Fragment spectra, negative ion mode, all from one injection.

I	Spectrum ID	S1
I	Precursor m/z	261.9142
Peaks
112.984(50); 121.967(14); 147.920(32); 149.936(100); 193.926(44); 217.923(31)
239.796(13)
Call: Reads as inorganic or metal-containing ion. Observed at 17.7 min. Energy setting: 21.5.

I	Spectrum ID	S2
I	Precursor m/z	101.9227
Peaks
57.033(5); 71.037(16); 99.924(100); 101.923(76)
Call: Reads as inorganic or metal-containing ion. This scan alone may not settle the call. The spectrum may be mixed. Observed at 17.7 min. Energy setting: 21.5.

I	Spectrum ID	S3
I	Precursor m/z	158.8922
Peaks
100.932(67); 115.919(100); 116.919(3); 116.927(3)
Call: Reads as inorganic or metal-containing ion. The spectrum may be mixed. Observed at 17.7 min. Energy setting: 21.5.

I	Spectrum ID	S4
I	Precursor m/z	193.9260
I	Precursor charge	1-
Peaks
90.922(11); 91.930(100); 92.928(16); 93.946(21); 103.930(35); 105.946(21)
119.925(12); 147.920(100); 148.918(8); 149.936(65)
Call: Reads as inorganic or metal-containing ion. Observed at 17.7 min. Energy setting: 21.5.

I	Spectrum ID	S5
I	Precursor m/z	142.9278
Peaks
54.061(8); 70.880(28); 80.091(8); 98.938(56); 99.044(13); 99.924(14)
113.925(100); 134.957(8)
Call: Reads as inorganic or metal-containing ion. Observed at 17.7 min. Energy setting: 21.5.

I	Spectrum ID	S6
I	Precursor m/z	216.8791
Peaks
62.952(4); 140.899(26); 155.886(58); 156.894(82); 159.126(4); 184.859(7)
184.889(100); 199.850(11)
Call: Reads as inorganic or metal-containing ion. Observed at 17.7 min. Energy setting: 21.5.

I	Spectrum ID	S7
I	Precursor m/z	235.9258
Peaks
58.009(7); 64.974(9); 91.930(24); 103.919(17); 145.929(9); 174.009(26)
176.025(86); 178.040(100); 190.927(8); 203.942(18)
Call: Reads as inorganic or metal-containing ion. This scan alone may not settle the call. The spectrum may be mixed. Observed at 17.7 min. Energy setting: 21.5.

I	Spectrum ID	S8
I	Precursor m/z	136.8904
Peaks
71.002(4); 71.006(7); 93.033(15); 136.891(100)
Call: Reads as inorganic or metal-containing ion. This scan alone may not settle the call. Observed at 17.7 min. Energy setting: 21.5.

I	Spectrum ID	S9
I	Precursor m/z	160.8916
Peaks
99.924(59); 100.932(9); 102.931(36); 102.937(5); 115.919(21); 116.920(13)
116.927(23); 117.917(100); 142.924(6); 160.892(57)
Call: Reads as inorganic or metal-containing ion. The spectrum may be mixed. Observed at 17.7 min. Energy setting: 21.5.

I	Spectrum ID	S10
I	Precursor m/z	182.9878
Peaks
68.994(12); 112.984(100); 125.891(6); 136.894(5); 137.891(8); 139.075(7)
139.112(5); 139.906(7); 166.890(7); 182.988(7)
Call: Reads as inorganic or metal-containing ion. Observed at 17.7 min. Energy setting: 21.5.

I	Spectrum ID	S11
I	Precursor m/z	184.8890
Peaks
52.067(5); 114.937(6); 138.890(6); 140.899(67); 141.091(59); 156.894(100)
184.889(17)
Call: Precursor loses CO to 156.894, CO2 to 140.899. No formula scored well. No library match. The spectrum may be mixed. Observed at 17.7 min. Energy setting: 21.5.

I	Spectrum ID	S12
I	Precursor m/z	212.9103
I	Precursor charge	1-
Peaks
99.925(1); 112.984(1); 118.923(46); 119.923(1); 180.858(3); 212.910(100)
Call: Reads as inorganic or metal-containing ion. Observed at 17.7 min. Energy setting: 21.5.

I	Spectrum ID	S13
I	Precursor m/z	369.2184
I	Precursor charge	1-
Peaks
65.071(13); 66.007(13); 79.046(14); 233.166(72) [C14H21N2O- (loss of C8H8O2)]; 290.828(16); 295.153(19)
295.181(100) [C19H23N2O- (loss of C3H6O2)]
Call: Ion formula C22H29N2O3-; adduct and structure open. This scan alone may not settle the call. Observed at 17.7 min. Energy setting: 21.5.

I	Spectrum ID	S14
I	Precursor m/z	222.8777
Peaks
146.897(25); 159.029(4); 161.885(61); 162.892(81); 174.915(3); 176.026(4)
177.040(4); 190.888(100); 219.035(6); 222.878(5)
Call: Reads as inorganic or metal-containing ion. Observed at 17.7 min. Energy setting: 21.5.

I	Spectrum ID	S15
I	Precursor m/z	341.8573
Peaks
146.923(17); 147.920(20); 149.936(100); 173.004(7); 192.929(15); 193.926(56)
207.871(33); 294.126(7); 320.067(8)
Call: Reads as inorganic or metal-containing ion. Observed at 17.7 min. Energy setting: 21.5.

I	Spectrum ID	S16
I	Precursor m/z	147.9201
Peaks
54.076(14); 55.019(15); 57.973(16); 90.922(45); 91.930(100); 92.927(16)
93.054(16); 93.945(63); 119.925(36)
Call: Reads as inorganic or metal-containing ion. Observed at 17.7 min. Energy setting: 21.5.

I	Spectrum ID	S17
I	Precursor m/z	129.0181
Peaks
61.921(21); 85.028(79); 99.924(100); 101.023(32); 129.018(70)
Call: Reads as inorganic or metal-containing ion. This scan alone may not settle the call. The spectrum may be mixed. Observed at 17.7 min. Energy setting: 21.5.

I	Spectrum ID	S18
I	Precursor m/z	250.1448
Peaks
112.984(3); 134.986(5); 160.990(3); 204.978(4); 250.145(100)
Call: Reads as inorganic or metal-containing ion. This scan alone may not settle the call. Observed at 17.7 min. Energy setting: 21.5.

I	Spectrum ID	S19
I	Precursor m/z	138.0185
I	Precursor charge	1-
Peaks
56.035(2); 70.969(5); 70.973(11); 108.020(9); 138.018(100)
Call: Reads as inorganic or metal-containing ion. This scan alone may not settle the call. Observed at 17.7 min. Energy setting: 21.5.

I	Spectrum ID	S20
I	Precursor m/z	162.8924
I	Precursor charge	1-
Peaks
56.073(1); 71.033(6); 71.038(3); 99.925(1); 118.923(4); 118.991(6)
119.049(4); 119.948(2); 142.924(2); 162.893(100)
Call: Reads as inorganic or metal-containing ion. This scan alone may not settle the call. Observed at 17.7 min. Energy setting: 21.5.

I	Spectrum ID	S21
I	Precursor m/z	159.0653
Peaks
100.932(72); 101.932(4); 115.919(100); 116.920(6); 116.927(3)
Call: Reads as inorganic or metal-containing ion. The spectrum may be mixed. Observed at 17.7 min. Energy setting: 21.5.

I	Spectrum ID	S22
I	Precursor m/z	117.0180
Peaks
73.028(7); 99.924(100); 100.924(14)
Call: Reads as inorganic or metal-containing ion. The spectrum may be mixed. Observed at 17.7 min. Energy setting: 21.5.

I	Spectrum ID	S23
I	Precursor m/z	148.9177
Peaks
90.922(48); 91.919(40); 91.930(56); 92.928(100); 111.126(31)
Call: Reads as inorganic or metal-containing ion. Observed at 17.7 min. Energy setting: 21.5.

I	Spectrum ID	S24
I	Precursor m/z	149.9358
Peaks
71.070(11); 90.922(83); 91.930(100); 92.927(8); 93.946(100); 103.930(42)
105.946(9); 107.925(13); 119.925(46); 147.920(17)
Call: Reads as inorganic or metal-containing ion. Observed at 17.7 min. Energy setting: 21.5.

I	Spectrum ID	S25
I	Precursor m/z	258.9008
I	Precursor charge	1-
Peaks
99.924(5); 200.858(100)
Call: Reads as inorganic or metal-containing ion. This scan alone may not settle the call. Observed at 17.7 min. Energy setting: 21.5.

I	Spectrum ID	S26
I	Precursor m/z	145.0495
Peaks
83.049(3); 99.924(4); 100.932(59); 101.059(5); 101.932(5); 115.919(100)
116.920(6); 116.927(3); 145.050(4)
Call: Reads as inorganic or metal-containing ion. The spectrum may be mixed. Observed at 17.7 min. Energy setting: 21.5.

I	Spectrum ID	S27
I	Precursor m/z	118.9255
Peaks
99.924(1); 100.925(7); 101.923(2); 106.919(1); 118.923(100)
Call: Reads as inorganic or metal-containing ion. Observed at 17.8 min. Energy setting: 21.5.

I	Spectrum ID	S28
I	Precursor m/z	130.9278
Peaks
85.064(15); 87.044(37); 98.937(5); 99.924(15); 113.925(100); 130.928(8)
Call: Reads as inorganic or metal-containing ion. The spectrum may be mixed. Observed at 17.8 min. Energy setting: 21.5.

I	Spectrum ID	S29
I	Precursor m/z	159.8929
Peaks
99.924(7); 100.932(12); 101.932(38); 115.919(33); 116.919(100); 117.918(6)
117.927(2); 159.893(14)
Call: Reads as inorganic or metal-containing ion. The spectrum may be mixed. Observed at 17.8 min. Energy setting: 21.5.

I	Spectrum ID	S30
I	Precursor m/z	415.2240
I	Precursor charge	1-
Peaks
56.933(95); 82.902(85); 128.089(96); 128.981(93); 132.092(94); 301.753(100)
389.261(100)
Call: Best ion formula, uncertain: C23H31N2O5-. This ion alone may not settle the call. Some main peaks are unassigned, so the spectrum may be mixed. Observed at 17.8 min. Energy setting: 21.5.

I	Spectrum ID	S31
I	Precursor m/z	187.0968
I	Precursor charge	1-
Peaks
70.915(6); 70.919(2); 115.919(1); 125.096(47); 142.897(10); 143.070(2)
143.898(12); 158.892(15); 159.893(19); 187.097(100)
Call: Reads as inorganic or metal-containing ion. This scan alone may not settle the call. Observed at 17.8 min. Energy setting: 21.5.

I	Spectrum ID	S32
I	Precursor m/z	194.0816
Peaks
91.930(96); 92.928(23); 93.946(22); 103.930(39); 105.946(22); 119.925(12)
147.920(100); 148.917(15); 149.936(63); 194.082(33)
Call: Reads as inorganic or metal-containing ion. The spectrum may be mixed. Observed at 17.8 min. Energy setting: 21.5.

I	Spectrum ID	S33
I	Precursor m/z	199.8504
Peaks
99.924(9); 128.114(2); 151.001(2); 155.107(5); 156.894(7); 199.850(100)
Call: Reads as inorganic or metal-containing ion. This scan alone may not settle the call. Observed at 17.8 min. Energy setting: 21.5.

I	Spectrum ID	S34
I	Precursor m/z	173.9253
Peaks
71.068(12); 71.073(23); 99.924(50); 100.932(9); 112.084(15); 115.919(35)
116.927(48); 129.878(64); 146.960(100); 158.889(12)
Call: Reads as inorganic or metal-containing ion. Observed at 17.8 min. Energy setting: 21.5.

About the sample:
Sample origin: Solanum lycopersicum
Mass spectrometer: Thermo Q Exactive Plus Orbitrap
Preparation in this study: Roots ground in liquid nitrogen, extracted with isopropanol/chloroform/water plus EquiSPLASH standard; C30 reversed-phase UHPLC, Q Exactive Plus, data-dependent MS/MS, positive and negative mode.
Method: C30 reversed phase, negative mode
Extract: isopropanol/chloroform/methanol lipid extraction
Material: roots
Treatment: control (no waterlogging)
Strain: Moneymaker
Project: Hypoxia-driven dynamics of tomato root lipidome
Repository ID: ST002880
